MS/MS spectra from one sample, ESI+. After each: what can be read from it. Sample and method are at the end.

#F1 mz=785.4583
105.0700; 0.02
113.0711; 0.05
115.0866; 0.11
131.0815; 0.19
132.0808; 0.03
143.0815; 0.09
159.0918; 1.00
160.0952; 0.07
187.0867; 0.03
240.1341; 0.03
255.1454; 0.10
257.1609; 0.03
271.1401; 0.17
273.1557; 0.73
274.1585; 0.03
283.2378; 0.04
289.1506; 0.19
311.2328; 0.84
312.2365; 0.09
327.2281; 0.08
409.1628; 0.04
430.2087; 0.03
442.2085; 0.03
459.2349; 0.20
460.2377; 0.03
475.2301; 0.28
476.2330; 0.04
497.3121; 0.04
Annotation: Low-mass fragments fit 159.0918 C10H11N2+, 143.0815 C6H11N2O2+, 131.0815 C5H11N2O2+, 115.0866 C5H11N2O+, 113.0711 C5H9N2O+. Eluted at 5.9 min.

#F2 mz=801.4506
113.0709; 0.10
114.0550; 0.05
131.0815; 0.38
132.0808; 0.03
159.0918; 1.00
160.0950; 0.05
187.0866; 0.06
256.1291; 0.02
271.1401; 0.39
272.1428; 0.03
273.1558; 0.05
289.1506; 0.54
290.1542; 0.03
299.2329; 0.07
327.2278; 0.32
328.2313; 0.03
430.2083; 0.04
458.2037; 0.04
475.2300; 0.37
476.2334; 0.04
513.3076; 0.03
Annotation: Low-mass fragments fit 159.0918 C10H11N2+, 131.0815 C5H11N2O2+, 113.0709 C5H9N2O+. Eluted at 6.0 min.

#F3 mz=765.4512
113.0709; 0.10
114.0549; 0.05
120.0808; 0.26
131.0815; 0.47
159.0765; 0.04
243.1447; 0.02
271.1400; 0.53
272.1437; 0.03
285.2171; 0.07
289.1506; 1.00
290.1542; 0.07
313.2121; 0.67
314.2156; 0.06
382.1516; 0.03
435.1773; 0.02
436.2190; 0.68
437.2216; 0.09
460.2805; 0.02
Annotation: Low-mass fragments fit 131.0815 C5H11N2O2+, 120.0808 C8H10N+, 114.0549 C5H8NO2+, 113.0709 C5H9N2O+. Eluted at 5.7 min.

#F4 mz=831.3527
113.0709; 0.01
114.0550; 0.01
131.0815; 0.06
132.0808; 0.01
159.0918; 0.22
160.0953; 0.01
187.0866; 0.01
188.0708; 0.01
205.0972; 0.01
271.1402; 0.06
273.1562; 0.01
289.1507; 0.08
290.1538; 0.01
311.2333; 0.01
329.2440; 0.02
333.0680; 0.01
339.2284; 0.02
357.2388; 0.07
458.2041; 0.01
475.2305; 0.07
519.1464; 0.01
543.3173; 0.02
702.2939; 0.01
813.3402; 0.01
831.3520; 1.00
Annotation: Low-mass fragments fit 159.0918 C10H11N2+, 131.0815 C5H11N2O2+, 113.0709 C5H9N2O+. Eluted at 5.8 min.

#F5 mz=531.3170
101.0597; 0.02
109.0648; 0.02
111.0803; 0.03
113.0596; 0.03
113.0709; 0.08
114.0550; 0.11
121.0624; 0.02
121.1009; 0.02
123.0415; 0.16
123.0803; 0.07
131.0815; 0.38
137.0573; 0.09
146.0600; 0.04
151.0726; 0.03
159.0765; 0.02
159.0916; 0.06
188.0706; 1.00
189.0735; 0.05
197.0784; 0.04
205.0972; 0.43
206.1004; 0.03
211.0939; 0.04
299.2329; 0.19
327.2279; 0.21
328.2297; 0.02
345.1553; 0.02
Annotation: Ion formula probably C28H43N4O6+. (p = 0.59). Eluted at 6.6 min.
Peak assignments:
  327.2279 = C17H31N2O4+
  299.2329 = C16H31N2O3+
  205.0972 = C11H13N2O2+
  188.0706 = C11H10NO2+
  159.0916 = C10H11N2+
  131.0815 = C5H11N2O2+
  123.0803 = C8H11O+
  114.0550 = C5H8NO2+
  113.0709 = C5H9N2O+

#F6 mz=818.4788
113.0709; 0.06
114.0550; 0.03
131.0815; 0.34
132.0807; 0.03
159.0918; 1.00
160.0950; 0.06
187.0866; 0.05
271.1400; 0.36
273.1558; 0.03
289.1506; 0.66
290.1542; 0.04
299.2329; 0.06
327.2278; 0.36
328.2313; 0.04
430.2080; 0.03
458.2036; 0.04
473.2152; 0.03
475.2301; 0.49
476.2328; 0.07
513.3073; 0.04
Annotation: Low-mass fragments fit 159.0918 C10H11N2+, 131.0815 C5H11N2O2+, 113.0709 C5H9N2O+. Eluted at 5.9 min.

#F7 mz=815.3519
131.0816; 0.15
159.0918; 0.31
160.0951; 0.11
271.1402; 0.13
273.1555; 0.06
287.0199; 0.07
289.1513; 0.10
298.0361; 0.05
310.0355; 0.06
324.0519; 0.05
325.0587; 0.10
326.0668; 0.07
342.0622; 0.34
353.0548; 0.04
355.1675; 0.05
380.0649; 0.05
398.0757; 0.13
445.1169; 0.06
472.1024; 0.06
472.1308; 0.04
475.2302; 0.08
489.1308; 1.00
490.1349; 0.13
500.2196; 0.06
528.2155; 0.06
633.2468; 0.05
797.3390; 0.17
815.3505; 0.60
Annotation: Precursor loses H2O to 797.3390. Low-mass fragments fit 159.0918 C10H11N2+, 131.0816 C5H11N2O2+. Eluted at 6.0 min.

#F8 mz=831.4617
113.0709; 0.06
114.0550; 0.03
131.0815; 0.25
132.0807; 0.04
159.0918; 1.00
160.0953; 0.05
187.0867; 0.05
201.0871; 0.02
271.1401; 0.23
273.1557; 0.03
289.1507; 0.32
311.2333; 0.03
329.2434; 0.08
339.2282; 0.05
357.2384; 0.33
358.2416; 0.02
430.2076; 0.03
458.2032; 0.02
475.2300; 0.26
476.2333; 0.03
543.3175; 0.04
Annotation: Low-mass fragments fit 159.0918 C10H11N2+, 131.0815 C5H11N2O2+, 113.0709 C5H9N2O+. Eluted at 5.8 min.

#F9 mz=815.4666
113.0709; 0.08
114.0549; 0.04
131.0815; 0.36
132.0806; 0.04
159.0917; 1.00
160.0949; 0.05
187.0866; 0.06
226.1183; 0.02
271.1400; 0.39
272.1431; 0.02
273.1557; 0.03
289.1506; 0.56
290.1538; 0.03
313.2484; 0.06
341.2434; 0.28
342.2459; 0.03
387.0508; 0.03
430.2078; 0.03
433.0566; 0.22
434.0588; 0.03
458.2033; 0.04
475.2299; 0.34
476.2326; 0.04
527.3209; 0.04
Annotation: Low-mass fragments fit 159.0917 C10H11N2+, 131.0815 C5H11N2O2+, 113.0709 C5H9N2O+. Eluted at 6.3 min.

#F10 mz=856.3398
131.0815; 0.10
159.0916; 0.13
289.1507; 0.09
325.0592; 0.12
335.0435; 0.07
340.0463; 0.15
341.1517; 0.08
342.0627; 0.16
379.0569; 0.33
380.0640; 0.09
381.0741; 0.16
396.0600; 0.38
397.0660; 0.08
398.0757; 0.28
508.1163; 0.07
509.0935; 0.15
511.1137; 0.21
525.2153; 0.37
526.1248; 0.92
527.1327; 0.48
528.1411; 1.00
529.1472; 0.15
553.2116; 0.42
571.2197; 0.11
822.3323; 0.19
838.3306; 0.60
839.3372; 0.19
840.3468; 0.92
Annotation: Precursor loses H2O to 838.3306. Low-mass fragments fit 159.0916 C10H11N2+, 131.0815 C5H11N2O2+. Eluted at 5.7 min.

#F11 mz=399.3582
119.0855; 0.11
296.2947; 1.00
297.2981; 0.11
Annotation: Likely formula C23H46N2O3 ([M+H]+, ion C23H47N2O3+). (p = 0.75). Eluted at 7.2 min.
Peak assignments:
  296.2947 = C19H38NO+
  119.0855 = C9H11+
Possible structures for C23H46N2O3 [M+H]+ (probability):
  pendecamaine, CCCCCCCCCCCCCCCC(=O)NCCC[N+](C)(C)CC(=O)[O-]: 0.48
  none of these: 0.52

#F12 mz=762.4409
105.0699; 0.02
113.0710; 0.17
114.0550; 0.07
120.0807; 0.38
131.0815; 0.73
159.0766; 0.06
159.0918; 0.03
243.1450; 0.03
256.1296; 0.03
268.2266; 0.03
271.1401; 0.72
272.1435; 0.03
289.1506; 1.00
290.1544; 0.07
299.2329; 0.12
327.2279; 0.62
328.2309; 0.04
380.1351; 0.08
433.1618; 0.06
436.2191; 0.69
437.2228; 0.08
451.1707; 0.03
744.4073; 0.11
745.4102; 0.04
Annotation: Low-mass fragments fit 159.0766 C6H11N2O3+, 131.0815 C5H11N2O2+, 120.0807 C8H10N+, 114.0550 C5H8NO2+, 113.0710 C5H9N2O+. Eluted at 5.9 min.

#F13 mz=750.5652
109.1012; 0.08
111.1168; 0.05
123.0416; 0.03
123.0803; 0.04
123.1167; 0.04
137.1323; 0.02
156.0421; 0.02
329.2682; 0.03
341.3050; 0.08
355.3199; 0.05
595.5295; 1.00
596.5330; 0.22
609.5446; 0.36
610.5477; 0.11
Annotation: Ion formula probably C40H81NO9P+. (p = 0.74). Eluted at 8.3 min.
Peak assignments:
  609.5446 = C38H73O5+
  595.5295 = C37H71O5+
  355.3199 = C22H43O3+
  341.3050 = C21H41O3+
  111.1168 = C8H15+
  109.1012 = C8H13+

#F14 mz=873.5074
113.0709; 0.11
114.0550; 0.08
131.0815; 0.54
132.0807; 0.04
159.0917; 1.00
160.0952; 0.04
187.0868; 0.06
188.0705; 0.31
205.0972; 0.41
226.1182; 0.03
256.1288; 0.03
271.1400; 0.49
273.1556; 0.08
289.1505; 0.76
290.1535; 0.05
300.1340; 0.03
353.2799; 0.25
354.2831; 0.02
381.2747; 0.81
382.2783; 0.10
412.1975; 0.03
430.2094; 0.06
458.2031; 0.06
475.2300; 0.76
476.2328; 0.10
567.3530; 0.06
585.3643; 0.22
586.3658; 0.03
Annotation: Low-mass fragments fit 159.0917 C10H11N2+, 131.0815 C5H11N2O2+, 114.0550 C5H8NO2+, 113.0709 C5H9N2O+. Eluted at 5.7 min.

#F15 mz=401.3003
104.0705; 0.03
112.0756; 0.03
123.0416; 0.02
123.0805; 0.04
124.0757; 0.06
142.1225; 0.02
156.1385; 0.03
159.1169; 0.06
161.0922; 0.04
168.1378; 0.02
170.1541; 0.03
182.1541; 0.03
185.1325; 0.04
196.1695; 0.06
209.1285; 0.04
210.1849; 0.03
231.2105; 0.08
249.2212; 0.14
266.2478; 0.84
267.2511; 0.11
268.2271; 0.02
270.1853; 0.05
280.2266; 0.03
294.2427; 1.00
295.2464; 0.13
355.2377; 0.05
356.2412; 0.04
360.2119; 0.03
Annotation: Likely formula C21H40N2O5 ([M+H]+, ion C21H41N2O5+). Likely class: Carboxylic acids and derivatives. (p = 0.87). Eluted at 5.6 min.
Peak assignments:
  294.2427 = C18H32NO2+
  270.1853 = C18H24NO+
  266.2478 = C17H32NO+
  249.2212 = C17H29O+
  196.1695 = C12H22NO+
  159.1169 = C12H15+
  124.0757 = C7H10NO+

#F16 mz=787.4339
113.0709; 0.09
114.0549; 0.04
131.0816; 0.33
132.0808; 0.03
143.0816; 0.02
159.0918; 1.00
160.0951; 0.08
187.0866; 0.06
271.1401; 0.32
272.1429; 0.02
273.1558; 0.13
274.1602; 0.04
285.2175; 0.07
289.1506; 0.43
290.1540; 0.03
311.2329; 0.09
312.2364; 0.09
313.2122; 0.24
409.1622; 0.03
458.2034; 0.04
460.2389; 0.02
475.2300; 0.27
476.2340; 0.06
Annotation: Likely formula C38H58N8O10 ([M+H]+, ion C38H59N8O10+). (p = 0.87). Eluted at 5.9 min.
Peak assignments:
  312.2364 = C10H30N7O4+
  311.2329 = C17H31N2O3+
  285.2175 = C15H29N2O3+
  187.0866 = C11H11N2O+
  159.0918 = C10H11N2+
  131.0816 = C5H11N2O2+
  114.0549 = C5H8NO2+
  113.0709 = C5H9N2O+

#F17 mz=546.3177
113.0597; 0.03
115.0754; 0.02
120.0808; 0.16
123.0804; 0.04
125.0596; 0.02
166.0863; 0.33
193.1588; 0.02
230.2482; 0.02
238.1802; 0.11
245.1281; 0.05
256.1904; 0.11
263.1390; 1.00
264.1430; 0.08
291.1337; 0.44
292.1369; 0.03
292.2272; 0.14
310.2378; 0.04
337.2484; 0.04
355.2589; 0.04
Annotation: Likely formula C29H43N3O7 ([M+H]+, ion C29H44N3O7+). (p = 0.73). Eluted at 6.1 min.
Peak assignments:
  355.2589 = C19H35N2O4+
  337.2484 = C19H33N2O3+
  292.2272 = C18H30NO2+
  291.1337 = C15H19N2O4+
  263.1390 = C14H19N2O3+
  256.1904 = C14H26NO3+
  245.1281 = C14H17N2O2+
  238.1802 = C14H24NO2+
  166.0863 = C9H12NO2+
  123.0804 = C8H11O+
  120.0808 = C8H10N+

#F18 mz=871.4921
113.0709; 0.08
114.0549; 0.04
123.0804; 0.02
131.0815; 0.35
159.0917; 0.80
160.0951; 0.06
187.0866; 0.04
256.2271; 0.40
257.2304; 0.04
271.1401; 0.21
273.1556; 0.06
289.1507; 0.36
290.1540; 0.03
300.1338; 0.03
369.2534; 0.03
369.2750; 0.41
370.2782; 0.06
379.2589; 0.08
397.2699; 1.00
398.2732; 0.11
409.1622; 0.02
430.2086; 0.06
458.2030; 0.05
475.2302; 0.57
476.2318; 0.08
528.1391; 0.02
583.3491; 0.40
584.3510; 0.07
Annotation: Low-mass fragments fit 159.0917 C10H11N2+, 131.0815 C5H11N2O2+, 113.0709 C5H9N2O+. Eluted at 5.8 min.

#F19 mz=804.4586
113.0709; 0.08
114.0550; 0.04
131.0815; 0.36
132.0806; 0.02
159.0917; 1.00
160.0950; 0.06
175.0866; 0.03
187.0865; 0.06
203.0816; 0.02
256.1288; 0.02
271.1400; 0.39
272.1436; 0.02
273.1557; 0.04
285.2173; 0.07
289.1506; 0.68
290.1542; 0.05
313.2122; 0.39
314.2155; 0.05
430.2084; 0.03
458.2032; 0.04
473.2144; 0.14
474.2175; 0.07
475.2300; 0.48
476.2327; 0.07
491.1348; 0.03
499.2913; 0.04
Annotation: Low-mass fragments fit 159.0917 C10H11N2+, 131.0815 C5H11N2O2+, 113.0709 C5H9N2O+. Eluted at 5.7 min.

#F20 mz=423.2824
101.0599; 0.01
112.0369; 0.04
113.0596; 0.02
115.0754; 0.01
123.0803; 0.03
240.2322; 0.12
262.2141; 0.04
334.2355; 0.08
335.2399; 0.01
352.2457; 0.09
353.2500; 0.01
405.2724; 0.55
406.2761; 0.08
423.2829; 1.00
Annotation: Likely formula C21H40N2O5 ([M+Na]+, ion C21H40N2NaO5+). Another ion of the same compound would help confirm this. (p = 0.83). Eluted at 5.6 min.
Peak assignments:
  423.2829 = precursor
  405.2724 = C21H38N2NaO4+ loss of H2O
  352.2457 = C18H35NNaO4+ loss of C3H5NO
  334.2355 = C18H33NNaO3+ loss of C3H7NO2
  262.2141 = C15H29NNaO+
  240.2322 = C15H30NO+
  123.0803 = C8H11O+
  112.0369 = C3H7NNaO2+

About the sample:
Organism: Streptomyces sp.
Instrument: Q Exactive
Medium: ISP-2 agar
Material: culture extract
Extract: methanol
Method: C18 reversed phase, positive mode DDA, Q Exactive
Time: 14 days
Project: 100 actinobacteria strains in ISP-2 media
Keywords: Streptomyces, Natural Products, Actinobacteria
